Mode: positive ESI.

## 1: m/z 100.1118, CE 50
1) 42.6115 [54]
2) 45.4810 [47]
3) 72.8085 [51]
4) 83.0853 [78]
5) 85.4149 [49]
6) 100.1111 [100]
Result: Composition C6H14N+; not identified further. A better scan would help confirm this. RT 3.0 min.

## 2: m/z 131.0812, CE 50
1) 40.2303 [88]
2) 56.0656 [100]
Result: Composition C5H11N2O2+; not identified further. A better scan would help confirm this. RT 3.0 min.

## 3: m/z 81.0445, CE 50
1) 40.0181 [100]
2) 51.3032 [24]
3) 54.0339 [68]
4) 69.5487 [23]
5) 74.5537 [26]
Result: Composition C4H5N2+; not identified further. Estimated probability 0.98. RT 3.0 min.
Annotated peaks: 40.0181 C2H2N+; 54.0339 C3H4N+

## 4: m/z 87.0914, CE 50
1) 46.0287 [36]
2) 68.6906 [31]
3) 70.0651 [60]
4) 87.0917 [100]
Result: Composition C4H11N2+; not identified further. A better scan would help confirm this. RT 3.0 min.

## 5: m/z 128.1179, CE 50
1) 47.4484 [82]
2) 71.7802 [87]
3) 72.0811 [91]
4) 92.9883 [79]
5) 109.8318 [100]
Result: Composition C6H14N3+; not identified further. A better scan would help confirm this. Some main peaks are unassigned, so the spectrum may be mixed. RT 3.0 min.

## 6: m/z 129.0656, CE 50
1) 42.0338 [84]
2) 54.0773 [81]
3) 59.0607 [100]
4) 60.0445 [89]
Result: C5H9N2O2+; most likely C5H8N2O2 as [M+H]+. No structure assigned. Estimated probability 0.76. RT 3.0 min.
Annotated peaks: 42.0338 C2H4N+; 59.0607 C2H7N2+; 60.0445 C2H6NO+

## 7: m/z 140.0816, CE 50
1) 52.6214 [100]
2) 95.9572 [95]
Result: Composition C6H10N3O+; not identified further. This ion alone may not settle the call. Some main peaks are unassigned, so the spectrum may be mixed. The spectrum may be mixed. RT 3.0 min.

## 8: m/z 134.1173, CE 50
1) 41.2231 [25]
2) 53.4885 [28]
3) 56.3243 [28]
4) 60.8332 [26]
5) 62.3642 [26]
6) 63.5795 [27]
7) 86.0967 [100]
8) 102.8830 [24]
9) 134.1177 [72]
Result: Composition C6H16NO2+; not identified further. A better scan would help confirm this. Some main peaks are unassigned, so the spectrum may be mixed. RT 3.0 min.

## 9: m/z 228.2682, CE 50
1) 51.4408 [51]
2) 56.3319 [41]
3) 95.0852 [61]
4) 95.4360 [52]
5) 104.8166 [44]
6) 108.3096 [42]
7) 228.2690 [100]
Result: Composition C15H34N+; not identified further. A better scan would help confirm this. Some main peaks are unassigned, so the spectrum may be mixed. The spectrum may be mixed. RT 3.1 min.

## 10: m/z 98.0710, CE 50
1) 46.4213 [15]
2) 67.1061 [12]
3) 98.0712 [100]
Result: Composition C4H8N3+; not identified further. A better scan would help confirm this. RT 3.1 min.

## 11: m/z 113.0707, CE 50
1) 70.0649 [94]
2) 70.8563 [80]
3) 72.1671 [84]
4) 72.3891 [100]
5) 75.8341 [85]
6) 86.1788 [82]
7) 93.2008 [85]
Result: Composition C5H9N2O+; not identified further. A better scan would help confirm this. The spectrum may be mixed. RT 3.1 min.

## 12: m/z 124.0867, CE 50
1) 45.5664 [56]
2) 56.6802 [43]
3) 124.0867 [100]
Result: Composition C6H10N3+; not identified further. A better scan would help confirm this. The spectrum may be mixed. RT 3.1 min.

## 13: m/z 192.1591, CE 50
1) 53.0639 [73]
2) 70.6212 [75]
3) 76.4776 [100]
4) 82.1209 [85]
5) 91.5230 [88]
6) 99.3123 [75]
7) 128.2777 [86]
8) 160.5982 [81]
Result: Best ion formula, uncertain: C9H22NO3+. This ion alone may not settle the call. Some main peaks are unassigned, so the spectrum may be mixed. RT 3.1 min.

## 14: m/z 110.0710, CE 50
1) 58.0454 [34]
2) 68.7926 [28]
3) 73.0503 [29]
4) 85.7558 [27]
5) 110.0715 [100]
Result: Composition C5H8N3+; not identified further. A better scan would help confirm this. Some main peaks are unassigned, so the spectrum may be mixed. RT 3.1 min.

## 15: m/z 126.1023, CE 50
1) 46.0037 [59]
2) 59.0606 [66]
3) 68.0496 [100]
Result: C6H12N3+; most likely C6H11N3 as [M+H]+. No structure assigned. Estimated probability 0.76. The spectrum may be mixed. RT 3.1 min.
Annotated peaks: 59.0606 C2H7N2+; 68.0496 C4H6N+
Chance of each structure for C6H11N3 [M+H]+: 1-Methylhistamine, Cn1cnc(CCN)c1, p=0.26; not listed, p=0.74

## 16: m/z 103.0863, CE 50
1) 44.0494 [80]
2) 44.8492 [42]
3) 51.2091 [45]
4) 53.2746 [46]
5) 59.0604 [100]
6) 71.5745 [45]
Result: C4H11N2O+; most likely C4H10N2O as [M+H]+. No structure assigned. Estimated probability 0.96. RT 3.1 min.
Annotated peaks: 44.0494 C2H6N+; 59.0604 C2H7N2+

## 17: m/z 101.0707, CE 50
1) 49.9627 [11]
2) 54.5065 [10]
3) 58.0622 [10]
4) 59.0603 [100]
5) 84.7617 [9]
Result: Composition C4H9N2O+; not identified further. Estimated probability 0.99. RT 3.2 min.
Annotated peaks: 59.0603 C2H7N2+

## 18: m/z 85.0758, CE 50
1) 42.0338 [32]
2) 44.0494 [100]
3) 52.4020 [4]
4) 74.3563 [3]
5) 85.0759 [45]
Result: Composition C4H9N2+; not identified further. Estimated probability 0.98. RT 3.2 min.
Annotated peaks: 42.0338 C2H4N+; 44.0494 C2H6N+; 85.0759 precursor

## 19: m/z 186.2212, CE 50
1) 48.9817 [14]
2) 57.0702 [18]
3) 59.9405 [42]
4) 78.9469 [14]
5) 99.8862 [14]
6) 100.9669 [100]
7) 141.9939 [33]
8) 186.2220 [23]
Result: Best ion formula, uncertain: C12H28N+. Some main peaks are unassigned, so the spectrum may be mixed. The spectrum may be mixed. RT 3.2 min.

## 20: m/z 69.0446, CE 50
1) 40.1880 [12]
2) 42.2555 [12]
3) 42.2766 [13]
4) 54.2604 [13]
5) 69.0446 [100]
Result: Composition C3H5N2+; not identified further. May be an in-source fragment. RT 3.3 min.

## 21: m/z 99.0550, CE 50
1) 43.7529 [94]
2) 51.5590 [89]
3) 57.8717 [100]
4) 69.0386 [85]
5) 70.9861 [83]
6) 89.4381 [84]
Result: Best ion formula, uncertain: C4H7N2O+. This ion alone may not settle the call. Some main peaks are unassigned, so the spectrum may be mixed. The spectrum may be mixed. RT 3.3 min.

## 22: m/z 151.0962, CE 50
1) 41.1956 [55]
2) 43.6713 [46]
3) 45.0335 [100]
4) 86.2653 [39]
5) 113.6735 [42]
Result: Composition C6H15O4+; not identified further. A better scan would help confirm this. Some main peaks are unassigned, so the spectrum may be mixed. RT 3.3 min.

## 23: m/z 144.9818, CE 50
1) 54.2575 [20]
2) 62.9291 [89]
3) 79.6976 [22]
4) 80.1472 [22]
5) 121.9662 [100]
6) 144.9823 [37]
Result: Reads as inorganic or metal-containing ion. Estimated probability 0.80. RT 3.3 min.

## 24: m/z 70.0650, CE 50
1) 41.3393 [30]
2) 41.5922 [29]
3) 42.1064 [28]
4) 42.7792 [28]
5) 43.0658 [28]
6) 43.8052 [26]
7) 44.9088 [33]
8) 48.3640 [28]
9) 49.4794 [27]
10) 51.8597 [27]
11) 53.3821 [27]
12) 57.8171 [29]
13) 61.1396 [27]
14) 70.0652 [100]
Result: Best ion formula, uncertain: C4H8N+. May be an in-source fragment. Some main peaks are unassigned, so the spectrum may be mixed. RT 3.4 min.

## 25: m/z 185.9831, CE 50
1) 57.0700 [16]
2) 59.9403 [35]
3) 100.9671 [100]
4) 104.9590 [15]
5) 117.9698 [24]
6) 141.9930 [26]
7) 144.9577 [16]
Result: Reads as inorganic or metal-containing ion. Estimated probability 0.80. RT 3.4 min.

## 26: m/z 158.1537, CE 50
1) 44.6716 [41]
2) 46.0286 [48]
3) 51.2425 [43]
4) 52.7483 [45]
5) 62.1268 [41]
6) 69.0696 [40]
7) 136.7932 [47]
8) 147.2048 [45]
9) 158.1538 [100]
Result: Composition C9H20NO+; not identified further. A better scan would help confirm this. Some main peaks are unassigned, so the spectrum may be mixed. RT 3.4 min.

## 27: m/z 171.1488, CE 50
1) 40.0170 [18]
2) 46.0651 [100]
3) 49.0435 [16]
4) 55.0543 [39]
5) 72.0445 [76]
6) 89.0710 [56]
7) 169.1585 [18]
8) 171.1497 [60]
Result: [M+H]+ of C9H18N2O, probably 3-Cyclohexyl-1,1-dimethylurea, CN(C)C(=O)NC1CCCCC1. Likely class: Organic carbonic acids and derivatives. Estimated probability 0.90. RT 3.5 min.
Annotated peaks: 46.0651 C2H8N+; 55.0543 C4H7+; 72.0445 C3H6NO+; 89.0710 C3H9N2O+; 171.1497 precursor
Chance of each structure for C9H18N2O [M+H]+: 3-Cyclohexyl-1,1-dimethylurea, CN(C)C(=O)NC1CCCCC1, p=0.90; not listed, p=0.10

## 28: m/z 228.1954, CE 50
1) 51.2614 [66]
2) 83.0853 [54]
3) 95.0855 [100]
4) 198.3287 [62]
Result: Composition C13H26NO2+; not identified further. Estimated probability 0.99. RT 3.5 min.
Annotated peaks: 83.0853 C6H11+; 95.0855 C7H11+

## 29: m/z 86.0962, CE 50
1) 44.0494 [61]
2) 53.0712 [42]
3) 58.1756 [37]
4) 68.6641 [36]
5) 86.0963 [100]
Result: Composition C5H12N+; not identified further. A better scan would help confirm this. The spectrum may be mixed. RT 3.5 min.

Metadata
Mass spectrometer: Thermo Orbitrap Exploris 240
Run details: run type: blank
Data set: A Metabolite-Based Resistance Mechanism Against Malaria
